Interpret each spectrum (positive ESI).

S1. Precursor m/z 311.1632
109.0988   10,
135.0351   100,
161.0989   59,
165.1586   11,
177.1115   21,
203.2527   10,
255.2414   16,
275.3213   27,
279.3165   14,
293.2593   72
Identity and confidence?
The ion is C20H23O3+. A better scan would help confirm this. Much of the strong signal is not assigned to this ion. RT 20.9 min.

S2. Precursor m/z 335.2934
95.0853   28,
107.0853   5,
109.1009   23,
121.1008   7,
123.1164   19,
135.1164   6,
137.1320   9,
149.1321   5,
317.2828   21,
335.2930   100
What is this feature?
Likely formula C22H38O2 ([M+H]+, ion C22H39O2+). Likely class: Fatty Acyls. (p = 0.85). RT 21.4 min.
Peak assignments: 335.2930 C22H39O2+ precursor; 317.2828 C22H37O+ loss of H2O; 149.1321 C11H17+; 137.1320 C10H17+; 135.1164 C10H15+; 123.1164 C9H15+; 121.1008 C9H13+; 109.1009 C8H13+; 107.0853 C8H11+; 95.0853 C7H11+

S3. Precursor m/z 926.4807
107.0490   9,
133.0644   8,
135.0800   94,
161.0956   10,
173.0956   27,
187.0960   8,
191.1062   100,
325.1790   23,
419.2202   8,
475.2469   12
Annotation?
[M+NH4]+ of C57H64O10; a weak lead is CC(C)(c1ccc(OCC(O)COc2ccc(C(C)(C)c3ccc(OCC4CO4)cc3)cc2)cc1)c1ccc(OCC(O)COc2ccc(C(C)(C)c3ccc(OCC4CO4)cc3)cc2)cc1 or something close to it. Likely class: Benzene and substituted derivatives. (p = 0.52). RT 21.7 min.
Candidates for C57H64O10 [M+NH4]+, with the chance of each: 38% CC(C)(c1ccc(OCC(O)COc2ccc(C(C)(C)c3ccc(OCC4CO4)cc3)cc2)cc1)c1ccc(OCC(O)COc2ccc(C(C)(C)c3ccc(OCC4CO4)cc3)cc2)cc1; 62% something else
Peak assignments: 475.2469 C30H35O5+; 419.2202 C27H31O4+; 325.1790 C21H25O3+; 191.1062 C12H15O2+; 187.0960 C9H15O4+; 173.0956 C12H13O+; 161.0956 C11H13O+; 135.0800 C9H11O+; 133.0644 C9H9O+; 107.0490 C7H7O+

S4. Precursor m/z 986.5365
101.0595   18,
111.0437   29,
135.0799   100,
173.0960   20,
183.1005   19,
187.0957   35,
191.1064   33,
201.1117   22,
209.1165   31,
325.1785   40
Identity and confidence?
Tentative composition C60H76NO11+. A better scan would help confirm this. (p = 0.72). RT 22.1 min.
Peak assignments: 325.1785 C21H25O3+; 209.1165 C12H17O3+; 201.1117 C10H17O4+; 191.1064 C12H15O2+; 187.0957 C9H15O4+; 183.1005 C10H15O3+; 173.0960 C12H13O+; 135.0799 C9H11O+; 111.0437 C6H7O2+; 101.0595 C5H9O2+

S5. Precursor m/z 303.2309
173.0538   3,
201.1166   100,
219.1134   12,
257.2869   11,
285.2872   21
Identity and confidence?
The ion is C20H31O2+. A better scan would help confirm this. Much of the strong signal is not assigned to this ion. RT 22.3 min.

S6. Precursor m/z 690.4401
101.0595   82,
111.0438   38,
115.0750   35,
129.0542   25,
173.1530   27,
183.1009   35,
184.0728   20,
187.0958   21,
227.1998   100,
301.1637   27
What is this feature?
Candidate ion formulas, none certain: C35H64NO12+ 0.42. RT 22.5 min.

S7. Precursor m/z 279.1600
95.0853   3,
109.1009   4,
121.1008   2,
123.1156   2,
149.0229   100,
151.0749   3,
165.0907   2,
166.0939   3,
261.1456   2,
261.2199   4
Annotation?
[M+H]+ of C16H22O4; a weak lead is Dibutyl phthalate, CCCCOC(=O)c1ccccc1C(=O)OCCCC or something close to it. Likely class: Benzene and substituted derivatives. (p = 0.51). RT 22.5 min.
Candidates for C16H22O4 [M+H]+, with the chance of each: 51% Dibutyl phthalate, CCCCOC(=O)c1ccccc1C(=O)OCCCC; 7% Diisobutyl phthalate, CC(C)COC(=O)c1ccccc1C(=O)OCC(C)C; 5% MEHP, CCCCC(CC)COC(=O)c1ccccc1C(=O)O; 37% something else
Peak assignments: 149.0229 C8H5O3+

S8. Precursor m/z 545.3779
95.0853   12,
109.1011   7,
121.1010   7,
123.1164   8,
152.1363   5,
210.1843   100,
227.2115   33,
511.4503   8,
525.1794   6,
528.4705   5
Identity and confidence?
Tentative composition C28H53N2O8+. (p = 0.69). RT 23.2 min.
Peak assignments: 227.2115 C13H27N2O+; 210.1843 C13H24NO+; 123.1164 C9H15+; 121.1010 C9H13+; 109.1011 C8H13+; 95.0853 C7H11+

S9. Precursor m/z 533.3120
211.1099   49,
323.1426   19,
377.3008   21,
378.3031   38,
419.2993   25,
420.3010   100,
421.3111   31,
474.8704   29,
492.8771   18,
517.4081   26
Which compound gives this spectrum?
Unassigned. RT 23.5 min.

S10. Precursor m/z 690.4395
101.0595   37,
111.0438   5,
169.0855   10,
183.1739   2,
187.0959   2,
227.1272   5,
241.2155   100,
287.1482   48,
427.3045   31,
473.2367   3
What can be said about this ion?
Candidate ion formulas, none certain: C35H64NO12+ 0.51. Assuming C35H64NO12+: fragments: 427.3045 C24H43O6+, 287.1482 C14H23O6+, 241.2155 C15H29O2+, 227.1272 C12H19O4+, 169.0855 C9H13O3+, 111.0438 C6H7O2+, 101.0595 C5H9O2+. RT 23.6 min.

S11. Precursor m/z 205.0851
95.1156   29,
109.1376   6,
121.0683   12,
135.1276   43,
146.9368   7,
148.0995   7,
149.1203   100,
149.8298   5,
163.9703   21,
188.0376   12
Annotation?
The ion is C12H13O3+. A better scan would help confirm this. Much of the strong signal is not assigned to this ion. RT 23.8 min.

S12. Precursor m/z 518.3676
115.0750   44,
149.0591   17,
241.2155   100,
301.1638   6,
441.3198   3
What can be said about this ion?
Candidate ion formulas, none certain: C27H52NO8+ 0.57. Assuming C27H52NO8+: assigned ions: 301.1638 C15H25O6+, 241.2155 C15H29O2+, 149.0591 C9H9O2+, 115.0750 C6H11O2+. RT 24.1 min.

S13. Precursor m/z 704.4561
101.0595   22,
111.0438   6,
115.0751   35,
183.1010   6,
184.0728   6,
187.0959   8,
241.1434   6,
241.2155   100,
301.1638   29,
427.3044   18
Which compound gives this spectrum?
Likely formula C36H62O12 ([M+NH4]+, ion C36H66NO12+). (p = 0.83). RT 24.3 min.
Peak assignments: 427.3044 C24H43O6+; 301.1638 C15H25O6+; 241.2155 C15H29O2+; 241.1434 C13H21O4+; 187.0959 C9H15O4+; 183.1010 C10H15O3+; 115.0751 C6H11O2+; 111.0438 C6H7O2+; 101.0595 C5H9O2+

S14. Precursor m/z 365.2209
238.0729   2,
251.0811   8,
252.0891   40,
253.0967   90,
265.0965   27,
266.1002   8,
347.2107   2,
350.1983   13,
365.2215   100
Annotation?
[M+H]+ of C23H28N2O2; a weak lead is 1-(methylamino)-4-(octylamino)anthracene-9,10-dione, CCCCCCCCNc1ccc(NC)c2c1C(=O)c1ccccc1C2=O or something close to it. Likely class: Anthracenes. (p = 0.51). RT 24.7 min.
Candidates for C23H28N2O2 [M+H]+, with the chance of each: 40% 1-(methylamino)-4-(octylamino)anthracene-9,10-dione, CCCCCCCCNc1ccc(NC)c2c1C(=O)c1ccccc1C2=O; 3% 1-(2-ethylhexylamino)-4-(methylamino)anthracene-9,10-dione, CCCCC(CC)CNc1ccc(NC)c2c1C(=O)c1ccccc1C2=O; 57% something else
Peak assignments: 365.2215 C23H29N2O2+ precursor; 350.1983 C22H26N2O2+•; 265.0965 C16H13N2O2+; 253.0967 C15H13N2O2+; 252.0891 C15H12N2O2+•; 251.0811 C15H11N2O2+

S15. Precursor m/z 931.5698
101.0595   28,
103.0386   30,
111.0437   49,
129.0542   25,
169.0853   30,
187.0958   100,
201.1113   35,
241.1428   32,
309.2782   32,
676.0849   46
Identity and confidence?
Small ions: 103.0386 C4H7O3+, 101.0595 C5H9O2+. RT 24.8 min.

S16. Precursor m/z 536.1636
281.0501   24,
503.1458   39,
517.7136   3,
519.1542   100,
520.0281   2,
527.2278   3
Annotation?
Likely siloxane background ion. A better scan would help confirm this. (p = 0.93). RT 25.3 min.

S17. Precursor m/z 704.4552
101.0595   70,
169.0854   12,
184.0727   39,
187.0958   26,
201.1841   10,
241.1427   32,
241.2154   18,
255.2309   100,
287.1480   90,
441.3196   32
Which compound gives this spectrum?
Candidate ion formulas, none certain: C36H66NO12+ 0.42. RT 25.3 min.

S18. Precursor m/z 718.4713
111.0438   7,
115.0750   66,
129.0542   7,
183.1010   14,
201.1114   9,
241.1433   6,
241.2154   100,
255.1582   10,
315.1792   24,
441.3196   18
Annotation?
Candidate ion formulas, none certain: C37H68NO12+ 0.42. RT 25.3 min.

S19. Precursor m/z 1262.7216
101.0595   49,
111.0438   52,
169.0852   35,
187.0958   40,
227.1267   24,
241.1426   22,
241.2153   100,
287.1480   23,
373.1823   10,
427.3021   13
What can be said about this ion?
Small ions: 111.0438 C6H7O2+. RT 25.4 min.

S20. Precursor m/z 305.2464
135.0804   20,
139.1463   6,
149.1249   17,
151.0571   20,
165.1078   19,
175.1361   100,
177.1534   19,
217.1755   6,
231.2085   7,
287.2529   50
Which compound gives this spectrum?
The ion is C20H33O2+. A better scan would help confirm this. Much of the strong signal is not assigned to this ion. RT 25.5 min.

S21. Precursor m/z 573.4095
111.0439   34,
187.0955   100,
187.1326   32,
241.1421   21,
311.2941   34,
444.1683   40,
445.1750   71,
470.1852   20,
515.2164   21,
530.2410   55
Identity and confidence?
Small ions: 111.0439 C6H7O2+. RT 25.8 min.

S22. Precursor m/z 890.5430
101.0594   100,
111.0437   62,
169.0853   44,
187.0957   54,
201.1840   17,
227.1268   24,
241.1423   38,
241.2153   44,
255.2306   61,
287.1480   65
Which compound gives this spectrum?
No confident match or formula. RT 25.8 min.

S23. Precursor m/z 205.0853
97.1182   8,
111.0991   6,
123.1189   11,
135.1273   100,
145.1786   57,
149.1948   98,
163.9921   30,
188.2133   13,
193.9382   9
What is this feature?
The ion is C12H13O3+. A better scan would help confirm this. Much of the strong signal is not assigned to this ion. RT 26.0 min.

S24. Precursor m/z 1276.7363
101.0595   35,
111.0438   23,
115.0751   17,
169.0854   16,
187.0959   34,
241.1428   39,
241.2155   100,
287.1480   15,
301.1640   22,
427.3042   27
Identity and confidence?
Small ions: 115.0751 C6H11O2+, 111.0438 C6H7O2+, 101.0595 C5H9O2+. RT 26.0 min.

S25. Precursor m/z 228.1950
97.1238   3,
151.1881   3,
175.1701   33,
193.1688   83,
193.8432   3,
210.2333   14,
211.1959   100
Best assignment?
Tentative composition C13H26NO2+. A better scan would help confirm this. Much of the strong signal is not assigned to this ion. RT 26.3 min.

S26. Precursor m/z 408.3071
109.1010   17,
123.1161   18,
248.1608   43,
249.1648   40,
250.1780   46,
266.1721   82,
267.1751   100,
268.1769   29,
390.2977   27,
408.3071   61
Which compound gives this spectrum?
Tentative composition C24H42NO4+. A better scan would help confirm this. RT 26.4 min.

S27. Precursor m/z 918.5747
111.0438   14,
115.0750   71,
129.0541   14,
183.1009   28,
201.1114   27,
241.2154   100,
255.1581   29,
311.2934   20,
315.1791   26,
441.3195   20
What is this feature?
Tentative composition C47H84NO16+. (p = 0.51). RT 26.5 min.
Peak assignments: 441.3195 C25H45O6+; 315.1791 C16H27O6+; 311.2934 C20H39O2+; 255.1581 C14H23O4+; 241.2154 C15H29O2+; 201.1114 C10H17O4+; 183.1009 C10H15O3+; 129.0541 C6H9O3+; 115.0750 C6H11O2+; 111.0438 C6H7O2+

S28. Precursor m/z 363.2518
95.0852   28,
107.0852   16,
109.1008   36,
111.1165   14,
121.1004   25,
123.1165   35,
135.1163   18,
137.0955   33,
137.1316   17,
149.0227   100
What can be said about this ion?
Likely formula C22H34O4 ([M+H]+, ion C22H35O4+). (p = 0.89). RT 26.5 min.
Peak assignments: 149.0227 C8H5O3+; 137.1316 C10H17+; 137.0955 C9H13O+; 135.1163 C10H15+; 123.1165 C9H15+; 121.1004 C9H13+; 111.1165 C8H15+; 109.1008 C8H13+; 107.0852 C8H11+; 95.0852 C7H11+

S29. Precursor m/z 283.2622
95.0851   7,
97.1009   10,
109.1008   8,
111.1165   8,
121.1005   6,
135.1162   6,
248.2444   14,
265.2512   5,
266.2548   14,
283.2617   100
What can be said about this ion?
Likely formula C18H34O2 ([M+H]+, ion C18H35O2+). (p = 0.75). RT 26.6 min.
Peak assignments: 283.2617 C18H35O2+ precursor; 265.2512 C18H33O+ loss of H2O; 135.1162 C10H15+; 121.1005 C9H13+; 111.1165 C8H15+; 109.1008 C8H13+; 97.1009 C7H13+; 95.0851 C7H11+

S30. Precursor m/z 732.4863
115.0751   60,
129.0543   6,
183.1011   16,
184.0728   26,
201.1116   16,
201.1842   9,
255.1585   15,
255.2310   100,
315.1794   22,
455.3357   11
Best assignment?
Candidate ion formulas, none certain: C38H70NO12+ 0.51. Assuming C38H70NO12+: peaks explained: 455.3357 C26H47O6+, 315.1794 C16H27O6+, 255.2310 C16H31O2+, 255.1585 C14H23O4+, 201.1842 C12H25O2+, 201.1116 C10H17O4+, 183.1011 C10H15O3+, 129.0543 C6H9O3+, 115.0751 C6H11O2+. RT 26.9 min.

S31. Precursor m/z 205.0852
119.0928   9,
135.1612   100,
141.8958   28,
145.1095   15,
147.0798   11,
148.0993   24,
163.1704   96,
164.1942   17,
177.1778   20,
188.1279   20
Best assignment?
The ion is C12H13O3+. A better scan would help confirm this. Much of the strong signal is not assigned to this ion. RT 27.3 min.

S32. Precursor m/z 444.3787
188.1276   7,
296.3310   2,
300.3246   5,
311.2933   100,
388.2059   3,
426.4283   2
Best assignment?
Candidate ion formulas, none certain: C24H50N3O4+ 0.23. RT 27.7 min.

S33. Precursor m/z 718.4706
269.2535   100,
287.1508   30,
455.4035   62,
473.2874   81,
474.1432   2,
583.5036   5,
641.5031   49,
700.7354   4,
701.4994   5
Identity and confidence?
The ion is C37H68NO12+. A better scan would help confirm this. RT 28.0 min.

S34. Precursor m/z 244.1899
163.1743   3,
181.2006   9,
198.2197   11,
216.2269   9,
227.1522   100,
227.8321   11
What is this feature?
The ion is C13H26NO3+. A better scan would help confirm this. RT 28.0 min.

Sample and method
Organism: Homo sapiens
Instrument: LTQ Orbitrap Velos
Study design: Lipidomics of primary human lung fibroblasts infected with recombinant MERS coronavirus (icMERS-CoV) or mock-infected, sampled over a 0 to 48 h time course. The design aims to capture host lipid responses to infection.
Material: primary lung fibroblasts
Method: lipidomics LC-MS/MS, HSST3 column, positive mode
Treatment: icMERS-CoV infection
Time: 0 h
Title: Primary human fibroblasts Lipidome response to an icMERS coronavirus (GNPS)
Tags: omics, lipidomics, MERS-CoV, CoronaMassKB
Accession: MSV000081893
